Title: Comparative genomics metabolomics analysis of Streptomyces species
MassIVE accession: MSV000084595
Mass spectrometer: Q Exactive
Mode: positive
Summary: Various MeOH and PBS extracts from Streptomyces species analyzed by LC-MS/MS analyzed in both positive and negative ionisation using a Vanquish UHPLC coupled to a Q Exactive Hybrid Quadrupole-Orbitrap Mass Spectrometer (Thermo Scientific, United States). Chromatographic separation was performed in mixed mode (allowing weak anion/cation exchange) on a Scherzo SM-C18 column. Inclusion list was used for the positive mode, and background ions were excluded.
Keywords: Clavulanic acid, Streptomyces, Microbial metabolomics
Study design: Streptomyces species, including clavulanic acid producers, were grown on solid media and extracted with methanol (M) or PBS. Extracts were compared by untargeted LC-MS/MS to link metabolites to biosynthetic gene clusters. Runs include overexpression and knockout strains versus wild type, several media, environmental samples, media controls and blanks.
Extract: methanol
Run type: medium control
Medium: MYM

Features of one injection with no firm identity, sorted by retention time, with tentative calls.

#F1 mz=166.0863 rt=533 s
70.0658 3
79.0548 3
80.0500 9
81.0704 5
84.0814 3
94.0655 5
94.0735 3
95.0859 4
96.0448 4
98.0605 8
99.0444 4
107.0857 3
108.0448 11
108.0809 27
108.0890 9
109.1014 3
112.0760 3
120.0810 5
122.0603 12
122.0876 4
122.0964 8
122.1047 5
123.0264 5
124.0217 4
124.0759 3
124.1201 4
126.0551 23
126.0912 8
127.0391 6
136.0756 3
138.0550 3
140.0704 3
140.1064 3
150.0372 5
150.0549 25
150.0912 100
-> The ion is C9H12NO2+.

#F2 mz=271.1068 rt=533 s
70.0658 27 C4H8N+
79.0547 4 C6H7+
81.0704 6 C6H9+
86.0969 25
91.0547 5 C7H7+
93.0703 4 C7H9+
95.0496 3
95.0859 12 C7H11+
105.0702 22 C8H9+
106.0735 11
107.0494 10 C7H7O+
107.0856 3
112.0759 8 C6H10NO+
116.0708 60 C5H10NO2+
121.0287 3
128.1070 10
130.0652 3
131.0491 3
133.1011 3
139.0865 4 C7H11N2O+
140.0705 17 C7H10NO2+
158.1174 7
169.0757 7 C11H9N2+
185.0709 10 C11H9N2O+ (loss of C4H6O2)
198.0917 4 C13H12NO+ (loss of C2H3NO2)
206.0838 8
207.0918 15 C14H11N2+ (loss of CH2O2 + H2O)
211.0867 18 C13H11N2O+ (loss of C2H4O2)
225.1019 11 C14H13N2O+ (loss of CH2O2)
225.1234 5
225.1454 6
235.0864 25 C15H11N2O+ (loss of 2 H2O)
243.1128 18 C14H15N2O2+ (loss of CO)
253.0969 100 C15H13N2O2+ (loss of H2O)
253.2716 4
271.1077 59 C15H15N2O3+ precursor
-> Ion formula probably C15H15N2O3+.

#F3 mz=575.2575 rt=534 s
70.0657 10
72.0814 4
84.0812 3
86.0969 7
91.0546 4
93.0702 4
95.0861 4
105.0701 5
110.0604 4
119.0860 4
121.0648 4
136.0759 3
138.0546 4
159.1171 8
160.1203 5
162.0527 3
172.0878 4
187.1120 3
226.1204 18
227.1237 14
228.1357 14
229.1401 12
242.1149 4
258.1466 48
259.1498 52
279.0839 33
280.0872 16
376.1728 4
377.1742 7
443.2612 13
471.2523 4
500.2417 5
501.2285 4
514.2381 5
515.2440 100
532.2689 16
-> By mass alone: 159.1171 C12H15+, 86.0969 C5H12N+, 70.0657 C4H8N+.

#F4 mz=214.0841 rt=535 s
70.0657 7 C4H8N+
72.0814 15 C4H10N+
81.0704 23 C6H9+
83.0861 6 C6H11+
84.0813 98 C5H10N+
85.0653 42 C5H9O+
94.0291 9 C5H4NO+
94.0655 7 C6H8N+
95.0496 11 C6H7O+
95.0860 36 C7H11+
108.0811 12 C7H10N+
109.0651 8 C7H9O+
109.1015 22 C8H13+
111.0807 7 C7H11O+
112.0760 66 C6H10NO+
115.0390 6
120.0558 59
121.1012 7 C9H13+ (loss of C2NNaO2)
123.1170 54
126.0551 8 C6H8NO2+ (loss of C5H5Na)
136.0505 100
136.0754 18 C8H10NO+ (loss of C3H3NaO)
137.0961 11 C9H13O+ (loss of C2NNaO)
151.1481 41
154.0861 12 C8H12NO2+ (loss of C3HNa)
164.0454 14
166.0862 8 C9H12NO2+ (loss of C2HNa)
168.1018 64
179.1429 10
186.0736 13
186.0910 10
196.0757 6
196.1330 10
196.1695 15
197.1537 8
214.0842 73 C11H13NNaO2+ precursor
-> Ion formula probably C11H13NNaO2+. This ion alone may not settle the call.

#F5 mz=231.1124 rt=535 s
71.0498 12 C4H7O+
79.0548 10 C6H7+
81.0704 12 C6H9+
86.0970 10
91.0547 19 C7H7+
93.0703 14 C7H9+
95.0496 8 C6H7O+
95.0860 10 C7H11+
105.0702 26 C8H9+
107.0495 8 C7H7O+
107.0858 10 C8H11+
117.0701 10 C9H9+
119.0857 15 C9H11+
120.0811 9 C8H10N+
121.0285 13 C7H5O2+
121.0650 11 C8H9O+
131.0855 23 C10H11+
133.1011 11 C10H13+ (loss of C3H2N2O2)
135.0919 8 C8H11N2+ (loss of C5H4O2)
145.1011 21 C11H13+ (loss of C2H2N2O2)
146.0236 10
146.0601 11 C9H8NO+ (loss of C4H7NO)
159.0805 10 C11H11O+ (loss of C2H4N2O)
159.1167 11 C12H15+ (loss of CN2O2)
163.0501 52 C8H7N2O2+ (loss of C5H8)
173.0719 9 C10H9N2O+ (loss of C3H6O)
173.1324 20
175.1113 8 C12H15O+ (loss of CN2O)
187.0883 12
187.1230 20 C12H15N2+ (loss of CO2)
187.1482 18
205.1337 16
215.0338 100
215.0827 12 C12H11N2O2+ (loss of CH4)
215.1180 72
215.1428 17
-> Ion formula probably C13H15N2O2+. This scan alone may not settle the call.

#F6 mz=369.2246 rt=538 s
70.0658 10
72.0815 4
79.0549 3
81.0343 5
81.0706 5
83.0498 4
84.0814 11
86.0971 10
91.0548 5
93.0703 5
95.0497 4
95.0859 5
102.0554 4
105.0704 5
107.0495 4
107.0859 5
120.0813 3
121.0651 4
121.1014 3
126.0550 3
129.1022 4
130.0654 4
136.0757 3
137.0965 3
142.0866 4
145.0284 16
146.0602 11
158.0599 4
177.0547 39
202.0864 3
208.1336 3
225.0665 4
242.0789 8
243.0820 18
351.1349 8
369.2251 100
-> By mass alone: 158.0599 C10H8NO+, 142.0866 C7H12NO2+, 137.0965 C9H13O+, 136.0757 C8H10NO+, 130.0654 C9H8N+, 129.1022 C6H13N2O+, 126.0550 C6H8NO2+, 121.1014 C9H13+, 121.0651 C8H9O+, 120.0813 C8H10N+, 107.0859 C8H11+, 107.0495 C7H7O+, 105.0704 C8H9+, 102.0554 C4H8NO2+, 95.0859 C7H11+, 95.0497 C6H7O+, 93.0703 C7H9+, 91.0548 C7H7+, 86.0971 C5H12N+, 84.0814 C5H10N+, 83.0498 C5H7O+, 79.0549 C6H7+. Possible markers: 86.0971 (leucine or isoleucine immonium), 84.0814 (lysine or pipecolate immonium).

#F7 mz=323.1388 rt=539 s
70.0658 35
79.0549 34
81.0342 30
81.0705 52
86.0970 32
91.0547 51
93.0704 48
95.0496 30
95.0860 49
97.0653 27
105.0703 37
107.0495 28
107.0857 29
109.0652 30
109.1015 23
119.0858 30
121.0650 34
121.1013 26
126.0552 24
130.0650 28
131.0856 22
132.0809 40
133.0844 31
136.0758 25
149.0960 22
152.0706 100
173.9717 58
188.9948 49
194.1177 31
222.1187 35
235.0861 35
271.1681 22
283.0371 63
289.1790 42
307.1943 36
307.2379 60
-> By mass alone: 152.0706 C8H10NO2+, 149.0960 C10H13O+, 136.0758 C8H10NO+, 132.0809 C9H10N+, 131.0856 C10H11+, 130.0650 C9H8N+, 126.0552 C6H8NO2+, 121.1013 C9H13+, 121.0650 C8H9O+, 119.0858 C9H11+, 109.1015 C8H13+, 109.0652 C7H9O+, 107.0857 C8H11+, 107.0495 C7H7O+, 105.0703 C8H9+, 97.0653 C6H9O+, 95.0860 C7H11+, 95.0496 C6H7O+, 93.0704 C7H9+, 91.0547 C7H7+, 86.0970 C5H12N+, 81.0705 C6H9+. Possible markers: 136.0758 (tyrosine immonium), 130.0650 (indole methylene), 91.0547 (benzyl or tropylium).

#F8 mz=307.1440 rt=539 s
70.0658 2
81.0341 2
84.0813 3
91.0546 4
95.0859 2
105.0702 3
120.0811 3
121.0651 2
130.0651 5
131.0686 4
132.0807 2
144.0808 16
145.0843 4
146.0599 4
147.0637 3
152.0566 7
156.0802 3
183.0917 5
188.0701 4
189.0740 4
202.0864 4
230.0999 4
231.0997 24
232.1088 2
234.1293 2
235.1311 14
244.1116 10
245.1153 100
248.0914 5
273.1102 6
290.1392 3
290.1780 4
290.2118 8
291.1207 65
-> The ion is C19H19N2O2+. This scan alone may not settle the call. Some main peaks are unassigned, so the spectrum may be mixed.

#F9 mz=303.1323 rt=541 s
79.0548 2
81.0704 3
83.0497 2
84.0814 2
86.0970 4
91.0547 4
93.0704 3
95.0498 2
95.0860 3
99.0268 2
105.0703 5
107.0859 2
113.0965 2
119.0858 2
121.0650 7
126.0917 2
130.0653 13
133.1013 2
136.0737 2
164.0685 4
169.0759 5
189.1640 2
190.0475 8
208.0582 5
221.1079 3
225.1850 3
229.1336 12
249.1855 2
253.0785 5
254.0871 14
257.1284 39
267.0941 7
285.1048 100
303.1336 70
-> Mass differences fit CH2O2 to 257.1284. By mass alone: 130.0653 C9H8N+, 121.0650 C8H9O+.

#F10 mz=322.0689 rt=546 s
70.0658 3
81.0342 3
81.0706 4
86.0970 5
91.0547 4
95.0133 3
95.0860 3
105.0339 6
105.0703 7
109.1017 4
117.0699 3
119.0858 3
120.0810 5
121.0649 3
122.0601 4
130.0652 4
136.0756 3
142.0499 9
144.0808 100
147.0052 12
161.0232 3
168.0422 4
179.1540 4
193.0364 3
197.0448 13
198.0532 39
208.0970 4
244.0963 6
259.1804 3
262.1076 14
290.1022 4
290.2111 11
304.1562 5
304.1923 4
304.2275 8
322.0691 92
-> Ranked ion formulas (unconfirmed): C11H17NO8P+, score 0.13. By mass alone: 144.0808 C10H10N+, 142.0499 C6H8NO3+, 105.0703 C8H9+.

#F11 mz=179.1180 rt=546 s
70.0658 6 C4H8N+
71.0498 4
79.0548 31 C6H7+
81.0704 46 C6H9+ (loss of C4H6N2O)
83.0497 15 C5H7O+ (loss of C5H8N2)
91.0547 13 C7H7+ (loss of C3H8N2O)
93.0703 53 C7H9+ (loss of C3H6N2O)
95.0496 10 C6H7O+ (loss of C4H8N2)
95.0859 11 C7H11+ (loss of C3H4N2O)
97.0652 7 C6H9O+ (loss of C4H6N2)
105.0703 7 C8H9+ (loss of C2H6N2O)
107.0495 5 C7H7O+ (loss of C3H8N2)
107.0858 31 C8H11+ (loss of C2H4N2O)
109.0651 4 C7H9O+ (loss of C3H6N2)
109.1014 5 C8H13+ (loss of C2H2N2O)
111.0443 5
111.0807 19 C7H11O+ (loss of C3H4N2)
116.9722 4
117.0701 7 C9H9+ (loss of CH6N2O)
119.0857 15 C9H11+ (loss of CH4N2O)
121.0647 14 C8H9O+ (loss of C2H6N2)
121.1013 100 C9H13+ (loss of CH2N2O)
123.0806 7 C8H11O+ (loss of C2H4N2)
125.0595 4
135.0801 8 C9H11O+ (loss of CH4N2)
135.1168 35
139.0317 4
145.1011 25
151.1229 10 C9H15N2+ (loss of CO)
153.1014 8
153.1267 4
153.1382 4
163.0947 6
163.1109 33
163.1227 15
164.0705 10
-> Ion formula probably C10H15N2O+.

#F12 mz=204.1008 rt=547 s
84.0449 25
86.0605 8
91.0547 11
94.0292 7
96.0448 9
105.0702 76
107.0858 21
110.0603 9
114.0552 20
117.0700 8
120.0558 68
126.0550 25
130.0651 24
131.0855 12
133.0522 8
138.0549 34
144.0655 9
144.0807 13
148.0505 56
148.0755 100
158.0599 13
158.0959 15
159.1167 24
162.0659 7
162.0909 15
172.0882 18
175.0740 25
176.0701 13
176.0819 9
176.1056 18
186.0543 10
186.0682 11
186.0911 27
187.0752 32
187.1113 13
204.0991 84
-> Mass differences fit NH3 to 187.0752, H2O to 186.0911, CO to 176.1056, C6H6 to 126.0550. By mass alone: 162.0659 C8H8N3O+, 158.0599 C10H8NO+, 148.0755 C9H10NO+, 144.0807 C10H10N+, 138.0549 C7H8NO2+, 131.0855 C10H11+, 130.0651 C9H8N+, 126.0550 C6H8NO2+, 117.0700 C9H9+, 114.0552 C5H8NO2+, 110.0603 C6H8NO+, 107.0858 C8H11+, 105.0702 C8H9+, 96.0448 C5H6NO+, 94.0292 C5H4NO+, 91.0547 C7H7+, 86.0605 C4H8NO+, 84.0449 C4H6NO+. Possible markers: 130.0651 (indole methylene), 84.0449 (glutamate or glutamine fragment).

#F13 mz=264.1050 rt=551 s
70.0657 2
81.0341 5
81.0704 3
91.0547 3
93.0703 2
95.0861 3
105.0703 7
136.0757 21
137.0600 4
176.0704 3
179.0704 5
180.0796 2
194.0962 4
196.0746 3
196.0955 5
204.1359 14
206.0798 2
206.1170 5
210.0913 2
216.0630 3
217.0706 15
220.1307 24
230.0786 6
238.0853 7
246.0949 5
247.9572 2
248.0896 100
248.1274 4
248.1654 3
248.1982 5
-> By mass alone: 136.0757 C8H10NO+, 105.0703 C8H9+. Possible markers: 136.0757 (tyrosine immonium).

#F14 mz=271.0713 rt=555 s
70.0658 6
79.0548 3
81.0705 8
86.0970 4
91.0547 8 C7H7+
93.0703 5
95.0859 5
98.0604 3
105.0702 11
107.0858 5
109.1015 7
121.0287 4
133.1012 9
146.0601 5 C9H8NO+
151.1117 5
160.0755 6
169.0754 4
183.0552 4 C11H7N2O+ (loss of C3H4O3)
184.0627 4
185.0707 13 C11H9N2O+ (loss of C3H2O3)
197.0710 63 C12H9N2O+ (loss of C2H2O3)
199.0865 10 C12H11N2O+ (loss of C2O3)
201.1387 12
206.0839 8
207.0918 13
209.0709 20 C13H9N2O+ (loss of CH2O3)
211.0866 27
215.0694 4
225.0658 50 C13H9N2O2+ (loss of CH2O2)
225.1026 4
227.0816 11 C13H11N2O2+ (loss of CO2)
235.0866 27
243.1137 5
243.1492 5
253.0607 100 C14H9N2O3+ (loss of H2O)
253.0970 99
-> Ion C14H11N2O4+, likely [M+H]+ of C14H10N2O4; structure open.

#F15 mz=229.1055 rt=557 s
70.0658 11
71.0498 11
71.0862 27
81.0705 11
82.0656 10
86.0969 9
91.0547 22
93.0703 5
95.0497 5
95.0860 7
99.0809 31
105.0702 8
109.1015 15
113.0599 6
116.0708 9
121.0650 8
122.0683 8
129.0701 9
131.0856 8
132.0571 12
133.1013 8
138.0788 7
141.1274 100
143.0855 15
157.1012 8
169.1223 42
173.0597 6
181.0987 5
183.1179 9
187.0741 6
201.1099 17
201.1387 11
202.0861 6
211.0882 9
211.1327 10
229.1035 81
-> Mass differences fit CO to 201.1099. By mass alone: 169.1223 C10H17O2+, 157.1012 C12H13+, 143.0855 C11H11+, 141.1274 C9H17O+, 131.0856 C10H11+, 129.0701 C10H9+, 121.0650 C8H9O+, 113.0599 C6H9O2+, 109.1015 C8H13+, 105.0702 C8H9+, 99.0809 C6H11O+, 95.0860 C7H11+, 93.0703 C7H9+, 91.0547 C7H7+, 86.0969 C5H12N+, 82.0656 C5H8N+, 71.0498 C4H7O+. Possible markers: 91.0547 (benzyl or tropylium).

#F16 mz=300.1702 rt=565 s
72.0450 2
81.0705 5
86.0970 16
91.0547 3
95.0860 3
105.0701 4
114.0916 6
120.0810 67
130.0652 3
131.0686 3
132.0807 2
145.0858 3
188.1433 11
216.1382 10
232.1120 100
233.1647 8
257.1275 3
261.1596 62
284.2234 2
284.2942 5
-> Ranked ion formulas (unconfirmed): C17H22N3O2+, score 0.68. The first would be C17H21N3O2 as [M+H]+. Under C17H22N3O2+: assigned ions: 261.1596 C15H21N2O2+, 233.1647 C14H21N2O+, 216.1382 C14H18NO+, 188.1433 C13H18N+, 120.0810 C8H10N+, 114.0916 C6H12NO+, 86.0970 C5H12N+, 81.0705 C6H9+.
